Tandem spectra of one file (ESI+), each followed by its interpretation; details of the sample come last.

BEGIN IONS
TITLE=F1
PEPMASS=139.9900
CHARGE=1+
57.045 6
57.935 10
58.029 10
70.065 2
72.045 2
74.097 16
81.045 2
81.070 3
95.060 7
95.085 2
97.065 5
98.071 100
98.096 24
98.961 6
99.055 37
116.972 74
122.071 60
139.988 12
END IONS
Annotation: No confident match or formula. Observed at 433 s.

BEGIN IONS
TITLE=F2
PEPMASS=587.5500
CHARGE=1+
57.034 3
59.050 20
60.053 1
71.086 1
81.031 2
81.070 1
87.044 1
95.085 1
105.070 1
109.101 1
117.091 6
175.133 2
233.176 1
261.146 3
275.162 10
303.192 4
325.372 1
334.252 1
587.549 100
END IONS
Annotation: Low-mass fragments fit 117.091 C6H13O2+, 87.044 C4H7O2+, 59.050 C3H7O+, 57.034 C3H5O+. Observed at 433 s.

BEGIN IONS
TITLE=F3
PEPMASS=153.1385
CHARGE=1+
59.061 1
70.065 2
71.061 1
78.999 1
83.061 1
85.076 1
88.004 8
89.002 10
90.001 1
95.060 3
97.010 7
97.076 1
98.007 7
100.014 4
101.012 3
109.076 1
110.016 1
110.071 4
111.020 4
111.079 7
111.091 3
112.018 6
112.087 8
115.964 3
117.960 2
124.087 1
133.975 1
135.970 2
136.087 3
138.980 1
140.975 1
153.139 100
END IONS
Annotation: Composition C9H17N2+; not identified further. Another ion of the same compound would help confirm this. Observed at 434 s.

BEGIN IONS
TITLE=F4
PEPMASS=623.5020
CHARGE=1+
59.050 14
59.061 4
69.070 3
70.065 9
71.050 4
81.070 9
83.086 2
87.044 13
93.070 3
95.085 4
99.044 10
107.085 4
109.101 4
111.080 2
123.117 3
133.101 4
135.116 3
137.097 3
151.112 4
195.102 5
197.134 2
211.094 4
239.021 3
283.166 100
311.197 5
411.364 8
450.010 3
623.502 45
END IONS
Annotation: Ion formula probably C39H68NaO4+. Another ion of the same compound would help confirm this. Observed at 434 s.
Peak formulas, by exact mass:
  m/z 59.050 C3H7O+
  m/z 81.070 C6H9+
  m/z 87.044 C4H7O2+
  m/z 99.044 C5H7O2+
  m/z 195.102 C11H15O3+
  m/z 283.166 C17H24NaO2+
  m/z 311.197 C19H28NaO2+
  m/z 623.502 C39H68NaO4+ (precursor)

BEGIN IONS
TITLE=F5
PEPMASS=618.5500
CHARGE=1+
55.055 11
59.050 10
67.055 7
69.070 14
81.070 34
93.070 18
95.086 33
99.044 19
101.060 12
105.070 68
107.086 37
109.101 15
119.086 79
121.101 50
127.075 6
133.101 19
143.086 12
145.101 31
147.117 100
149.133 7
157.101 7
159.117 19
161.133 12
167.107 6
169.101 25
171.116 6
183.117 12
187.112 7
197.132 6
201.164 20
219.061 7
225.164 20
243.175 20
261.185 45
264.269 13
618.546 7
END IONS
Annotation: Ranked ion formulas (unconfirmed): C36H76NO4S+ (100% of fragment height). Low-mass fragments fit 171.116 C13H15+, 169.101 C13H13+, 161.133 C12H17+, 159.117 C12H15+, 157.101 C12H13+, 149.133 C11H17+, 147.117 C11H15+, 145.101 C11H13+, 143.086 C11H11+, 127.075 C7H11O2+, 119.086 C9H11+, 109.101 C8H13+, 107.086 C8H11+, 105.070 C8H9+, 101.060 C5H9O2+, 99.044 C5H7O2+, 95.086 C7H11+, 93.070 C7H9+, 81.070 C6H9+, 69.070 C5H9+, 67.055 C5H7+, 59.050 C3H7O+, 55.055 C4H7+. Observed at 435 s.

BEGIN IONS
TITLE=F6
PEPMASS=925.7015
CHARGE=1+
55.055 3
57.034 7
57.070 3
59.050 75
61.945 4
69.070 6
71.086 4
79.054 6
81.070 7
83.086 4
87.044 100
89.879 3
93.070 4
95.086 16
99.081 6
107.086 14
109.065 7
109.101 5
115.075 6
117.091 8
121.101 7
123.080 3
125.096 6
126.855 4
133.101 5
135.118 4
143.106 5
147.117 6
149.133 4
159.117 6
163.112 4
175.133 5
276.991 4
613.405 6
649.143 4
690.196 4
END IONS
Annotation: Low-mass fragments fit 159.117 C12H15+, 147.117 C11H15+, 117.091 C6H13O2+, 115.075 C6H11O2+, 109.101 C8H13+, 109.065 C7H9O+, 107.086 C8H11+, 99.081 C6H11O+, 95.086 C7H11+, 87.044 C4H7O2+, 81.070 C6H9+, 79.054 C6H7+, 69.070 C5H9+, 59.050 C3H7O+, 57.034 C3H5O+. Observed at 436 s.

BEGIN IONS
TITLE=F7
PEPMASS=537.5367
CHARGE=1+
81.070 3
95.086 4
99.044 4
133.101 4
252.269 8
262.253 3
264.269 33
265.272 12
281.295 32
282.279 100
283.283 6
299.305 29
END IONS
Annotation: Ion formula probably C34H69N2O2+. Observed at 436 s.
Peak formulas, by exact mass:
  m/z 95.086 C7H11+
  m/z 252.269 C17H34N+
  m/z 264.269 C18H34N+
  m/z 281.295 C18H37N2+
  m/z 282.279 C18H36NO+
  m/z 299.305 C18H39N2O+
Ranked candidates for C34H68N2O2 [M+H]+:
  N-[2-(hexadecanoylamino)ethyl]hexadecanamide, CCCCCCCCCCCCCCCC(=O)NCCNC(=O)CCCCCCCCCCCCCCC: 26%
  N-(2-aminoethyl)-N-hexadecanoylhexadecanamide, CCCCCCCCCCCCCCCC(=O)N(CCN)C(=O)CCCCCCCCCCCCCCC: 4%
  none of these: 70%

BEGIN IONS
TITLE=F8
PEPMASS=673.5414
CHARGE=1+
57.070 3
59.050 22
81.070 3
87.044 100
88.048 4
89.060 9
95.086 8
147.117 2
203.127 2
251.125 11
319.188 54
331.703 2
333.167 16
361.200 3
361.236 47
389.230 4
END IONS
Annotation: Low-mass fragments fit 95.086 C7H11+, 89.060 C4H9O2+, 87.044 C4H7O2+, 59.050 C3H7O+. Observed at 436 s.

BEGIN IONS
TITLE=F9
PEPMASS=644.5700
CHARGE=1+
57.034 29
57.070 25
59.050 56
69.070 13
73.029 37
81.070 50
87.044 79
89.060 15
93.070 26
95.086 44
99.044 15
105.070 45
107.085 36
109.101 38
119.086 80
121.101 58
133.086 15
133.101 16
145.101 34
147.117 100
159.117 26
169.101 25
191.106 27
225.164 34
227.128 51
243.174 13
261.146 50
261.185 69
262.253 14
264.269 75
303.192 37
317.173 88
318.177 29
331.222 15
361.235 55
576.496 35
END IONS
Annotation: Low-mass fragments fit 169.101 C13H13+, 159.117 C12H15+, 147.117 C11H15+, 145.101 C11H13+, 119.086 C9H11+, 109.101 C8H13+, 107.085 C8H11+, 105.070 C8H9+, 99.044 C5H7O2+, 95.086 C7H11+, 93.070 C7H9+, 89.060 C4H9O2+, 87.044 C4H7O2+, 81.070 C6H9+, 73.029 C3H5O2+, 69.070 C5H9+, 59.050 C3H7O+, 57.070 C4H9+, 57.034 C3H5O+. Possible markers: 89.060 (polyethylene glycol unit). Observed at 437 s.

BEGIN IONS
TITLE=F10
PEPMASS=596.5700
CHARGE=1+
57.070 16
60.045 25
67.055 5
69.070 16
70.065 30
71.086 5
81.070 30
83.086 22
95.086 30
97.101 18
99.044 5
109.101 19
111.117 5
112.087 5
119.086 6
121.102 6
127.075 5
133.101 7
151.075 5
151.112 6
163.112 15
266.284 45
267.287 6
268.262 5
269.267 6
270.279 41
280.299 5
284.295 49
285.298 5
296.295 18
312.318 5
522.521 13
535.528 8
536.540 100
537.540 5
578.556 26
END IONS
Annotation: Low-mass fragments fit 163.112 C11H15O+, 151.112 C10H15O+, 127.075 C7H11O2+, 119.086 C9H11+, 112.087 C5H10N3+, 109.101 C8H13+, 97.101 C7H13+, 95.086 C7H11+, 83.086 C6H11+, 81.070 C6H9+, 71.086 C5H11+, 70.065 C4H8N+, 69.070 C5H9+, 60.045 C2H6NO+, 57.070 C4H9+. Possible markers: 70.065 (proline immonium). Observed at 438 s.

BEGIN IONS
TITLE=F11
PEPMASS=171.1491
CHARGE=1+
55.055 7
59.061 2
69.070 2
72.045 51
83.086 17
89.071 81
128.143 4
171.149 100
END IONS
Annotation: Likely formula C9H18N2O ([M+H]+, ion C9H19N2O+). Observed at 438 s.
Peak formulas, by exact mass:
  m/z 55.055 C4H7+
  m/z 72.045 C3H6NO+ (loss of C6H13N)
  m/z 83.086 C6H11+ (loss of C3H8N2O)
  m/z 89.071 C3H9N2O+ (loss of C6H10)
  m/z 128.143 C8H18N+ (loss of HNCO)
  m/z 171.149 C9H19N2O+ (precursor)
Ranked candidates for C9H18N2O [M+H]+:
  3-Cyclohexyl-1,1-dimethylurea, CN(C)C(=O)NC1CCCCC1: 28%
  none of these: 72%

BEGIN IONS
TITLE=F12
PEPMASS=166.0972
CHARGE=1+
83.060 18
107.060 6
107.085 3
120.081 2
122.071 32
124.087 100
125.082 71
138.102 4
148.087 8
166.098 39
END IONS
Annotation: Likely formula C8H11N3O ([M+H]+, ion C8H12N3O+). Observed at 439 s.
Peak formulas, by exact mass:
  m/z 83.060 C4H7N2+ (loss of C4H5NO)
  m/z 107.060 C6H7N2+ (loss of C2H5NO)
  m/z 122.071 C6H8N3+ (loss of C2H4O)
  m/z 124.087 C6H10N3+ (loss of C2H2O)
  m/z 148.087 C8H10N3+ (loss of H2O)
  m/z 166.098 C8H12N3O+ (precursor)
Ranked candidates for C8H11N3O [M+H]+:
  N-[(2-methylpyrimidin-4-yl)methyl]acetamide, CC(=O)NCc1ccnc(C)n1: 5%
  CC(=O)Cc1cnc(C)nc1N (in silico): 5%
  Cc1ncc(CCC=O)c(N)n1 (in silico): 3%
  none of these: 87%

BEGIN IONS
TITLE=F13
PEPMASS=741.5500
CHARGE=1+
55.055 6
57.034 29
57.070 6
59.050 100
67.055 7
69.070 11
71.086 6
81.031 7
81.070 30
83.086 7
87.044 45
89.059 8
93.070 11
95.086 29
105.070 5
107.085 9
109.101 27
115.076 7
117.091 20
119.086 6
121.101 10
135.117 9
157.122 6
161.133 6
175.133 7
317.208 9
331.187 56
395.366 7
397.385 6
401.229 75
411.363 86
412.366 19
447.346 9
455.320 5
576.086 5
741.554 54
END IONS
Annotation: Likely the lipid SM 34:1;O3 (C39H79N2O7P, [M+Na]+). Another ion of the same compound would help confirm this. Observed at 440 s.
Peak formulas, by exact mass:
  m/z 55.055 C4H7+
  m/z 57.034 C3H5O+
  m/z 57.070 C4H9+
  m/z 59.050 C3H7O+
  m/z 67.055 C5H7+
  m/z 69.070 C5H9+
  m/z 71.086 C5H11+
  m/z 81.031 C3H6NaO+
  m/z 81.070 C6H9+
  m/z 83.086 C6H11+
  m/z 87.044 C4H7O2+
  m/z 93.070 C7H9+
  m/z 95.086 C7H11+
  m/z 105.070 C8H9+
  m/z 107.085 C8H11+
  m/z 109.101 C8H13+
  m/z 115.076 C6H11O2+
  m/z 117.091 C6H13O2+
  m/z 119.086 C9H11+
  m/z 135.117 C10H15+
  m/z 157.122 C9H17O2+
  m/z 161.133 C12H17+
  m/z 175.133 C9H19O3+
  m/z 397.385 C29H49+
  m/z 741.554 C39H79N2NaO7P+ (precursor)

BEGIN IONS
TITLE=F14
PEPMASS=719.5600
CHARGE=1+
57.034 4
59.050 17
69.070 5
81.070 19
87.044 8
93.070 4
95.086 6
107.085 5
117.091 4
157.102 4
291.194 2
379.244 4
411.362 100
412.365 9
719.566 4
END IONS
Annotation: Low-mass fragments fit 95.086 C7H11+, 87.044 C4H7O2+, 81.070 C6H9+, 59.050 C3H7O+. Observed at 440 s.

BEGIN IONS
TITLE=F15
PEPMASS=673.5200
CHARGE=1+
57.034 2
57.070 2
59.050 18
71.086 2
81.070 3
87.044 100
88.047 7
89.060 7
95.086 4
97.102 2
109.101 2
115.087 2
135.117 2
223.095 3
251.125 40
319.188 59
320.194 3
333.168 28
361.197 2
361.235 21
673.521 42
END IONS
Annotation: Low-mass fragments fit 89.060 C4H9O2+, 87.044 C4H7O2+, 59.050 C3H7O+. Observed at 441 s.

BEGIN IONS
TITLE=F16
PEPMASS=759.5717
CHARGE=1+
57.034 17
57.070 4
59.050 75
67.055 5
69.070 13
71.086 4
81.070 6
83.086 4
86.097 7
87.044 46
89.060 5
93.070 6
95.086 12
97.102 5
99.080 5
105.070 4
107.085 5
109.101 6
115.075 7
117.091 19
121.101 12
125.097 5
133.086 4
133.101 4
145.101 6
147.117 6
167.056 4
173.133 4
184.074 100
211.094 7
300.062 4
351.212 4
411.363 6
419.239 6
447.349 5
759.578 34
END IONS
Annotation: A weak lead: PC 34:2, C42H80NO8P, [M+H]+. The selected precursor is its M+1 isotope peak. Observed at 441 s.

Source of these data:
Organism: Homo sapiens
Mass spectrometer: Q Exactive
Study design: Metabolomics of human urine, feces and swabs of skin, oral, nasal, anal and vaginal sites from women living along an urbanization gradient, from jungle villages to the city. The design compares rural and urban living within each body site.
Method: C18 positive ESI, Q Exactive
Clinical group: healthy
Material: anal region
Extract: ethanol-water (9:1)
Study: Amerindians UrbanizationGradient
MassIVE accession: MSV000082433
